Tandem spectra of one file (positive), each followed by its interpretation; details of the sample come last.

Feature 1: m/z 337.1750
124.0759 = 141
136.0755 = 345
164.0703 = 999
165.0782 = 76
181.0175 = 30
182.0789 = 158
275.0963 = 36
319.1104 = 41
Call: Best ion formula, uncertain: C17H25N2O5+. It comes off at 218 s.
Peaks:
- 124.0759 C7H10NO+
- 136.0755 C8H10NO+
- 164.0703 C9H10NO2+

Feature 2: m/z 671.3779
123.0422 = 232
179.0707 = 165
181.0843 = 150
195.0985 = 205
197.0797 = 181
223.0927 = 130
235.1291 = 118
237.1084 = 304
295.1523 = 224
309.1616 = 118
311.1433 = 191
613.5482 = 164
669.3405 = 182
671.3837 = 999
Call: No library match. Formula candidates: C36H56NaO10+ 0.09. It comes off at 614 s.

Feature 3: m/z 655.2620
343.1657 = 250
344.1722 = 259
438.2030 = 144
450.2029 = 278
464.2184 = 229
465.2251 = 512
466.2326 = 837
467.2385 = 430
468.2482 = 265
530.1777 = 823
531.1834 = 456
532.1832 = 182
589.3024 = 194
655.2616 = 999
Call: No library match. Formula candidates: C35H40N2NaO9+ 0.08. It comes off at 262 s.

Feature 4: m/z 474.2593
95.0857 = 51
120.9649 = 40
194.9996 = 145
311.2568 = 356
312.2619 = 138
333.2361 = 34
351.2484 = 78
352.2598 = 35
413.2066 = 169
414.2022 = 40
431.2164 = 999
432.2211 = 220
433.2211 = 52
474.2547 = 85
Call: A weak lead: LPE 16:1, C21H42NO7P, [M+Na]+. It comes off at 359 s.
Peaks:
- 95.0857 C7H11+
- 351.2484 C19H36NaO4+
- 413.2066 C19H35NaO6P+ loss of C2H7NO
- 414.2022 C18H34NNaO6P+ loss of C3H8O
- 431.2164 C19H37NaO7P+ loss of C2H5N
- 474.2547 C21H42NNaO7P+ (precursor)

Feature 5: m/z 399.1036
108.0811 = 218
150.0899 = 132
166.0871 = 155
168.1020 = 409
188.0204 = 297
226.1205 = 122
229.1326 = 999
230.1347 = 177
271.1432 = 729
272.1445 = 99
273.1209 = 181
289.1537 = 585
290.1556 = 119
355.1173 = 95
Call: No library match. Formula candidates: C17H23N2O5S2+ 0.12. Low-mass fragments fit 108.0811 C7H10N+. It comes off at 249 s.

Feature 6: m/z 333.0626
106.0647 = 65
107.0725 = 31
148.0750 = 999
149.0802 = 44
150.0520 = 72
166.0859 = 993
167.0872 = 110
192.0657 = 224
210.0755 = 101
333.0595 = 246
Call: Likely Sulfadimethoxine, COc1cc(NS(=O)(=O)c2ccc(N)cc2)nc(OC)n1 (C12H14N4O4S, [M+Na]+). Another ion of the same compound would help confirm this. It comes off at 234 s.
Peaks:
- 106.0647 C7H8N+
- 148.0750 C9H10NO+
- 166.0859 C9H12NO2+
- 192.0657 C10H10NO3+
- 333.0595 C12H14N4NaO4S+ (precursor)

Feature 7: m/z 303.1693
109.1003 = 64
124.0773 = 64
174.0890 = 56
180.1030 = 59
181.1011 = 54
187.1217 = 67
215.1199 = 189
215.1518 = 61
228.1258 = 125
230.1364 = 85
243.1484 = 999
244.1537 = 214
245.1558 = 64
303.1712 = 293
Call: [M+H]+ of C17H22N2O3; a weak lead is CCC1=C(C)C(=O)NC1=Cc1[nH]c(C)c(CCC(=O)O)c1C or something close to it. Class: Tetrapyrroles and derivatives. It comes off at 288 s.
Peaks:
- 109.1003 C8H13+
- 180.1030 C10H14NO2+
- 181.1011 C14H13+
- 187.1217 C12H15N2+
- 243.1484 C15H19N2O+ loss of C2H4O2
- 303.1712 C17H23N2O3+ (precursor)
Candidates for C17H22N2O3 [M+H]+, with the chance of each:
- 20% CCC1=C(C)C(=O)NC1=Cc1[nH]c(C)c(CCC(=O)O)c1C
- 4% CCC1=C(CC)C(=Cc2[nH]cc(CCC(=O)O)c2C)NC1=O
- 3% CCC1=C(C)C(=O)NC1=Cc1cc(C)c(CCCC(=O)O)[nH]1
- 73% not listed

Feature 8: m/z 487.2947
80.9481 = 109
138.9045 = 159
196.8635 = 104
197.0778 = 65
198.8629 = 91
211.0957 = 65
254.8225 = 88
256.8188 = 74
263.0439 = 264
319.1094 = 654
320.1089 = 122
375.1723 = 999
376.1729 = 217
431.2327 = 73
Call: Tentatively CC(C)(C)c1cc2c(c(C(C)(C)C)c1)OP(=O)(O)Oc1c(cc(C(C)(C)C)cc1C(C)(C)C)C2 (C29H43O4P, [M+H]+). A better scan would help confirm this. It comes off at 453 s.
Peaks:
- 319.1094 C17H20O4P+
- 375.1723 C21H28O4P+
- 431.2327 C25H36O4P+ loss of C4H8
Candidates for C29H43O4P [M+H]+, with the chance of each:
- 53% CC(C)(C)c1cc2c(c(C(C)(C)C)c1)OP(=O)(O)Oc1c(cc(C(C)(C)C)cc1C(C)(C)C)C2
- 47% not listed

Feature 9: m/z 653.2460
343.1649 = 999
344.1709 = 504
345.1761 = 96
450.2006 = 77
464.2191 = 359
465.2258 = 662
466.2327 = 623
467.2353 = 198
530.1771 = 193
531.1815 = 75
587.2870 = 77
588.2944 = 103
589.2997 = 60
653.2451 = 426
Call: Best ion formula, uncertain: C33H41N4O6S2+. It comes off at 206 s.
Peaks:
- 587.2870 C33H39N4O6+ loss of H2S2
- 589.2997 C33H41N4O6+ loss of S2
- 653.2451 C33H41N4O6S2+ (precursor)

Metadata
Source given for the study: fish gut microbiome
MS platform: maXis
Study design: Gut microbiome cultures from fish were grown with seaweed and sampled at different times. The design compares early and late time points within experiments E3, E5 and E6, with extraction and resuspension blanks and a standard mix.
Material: gut microbiome culture with seaweed
Method: maXis LC-MS/MS
Data set: Seaweed Digestion Cultures
Tags: fish, seaweed, metabolomics
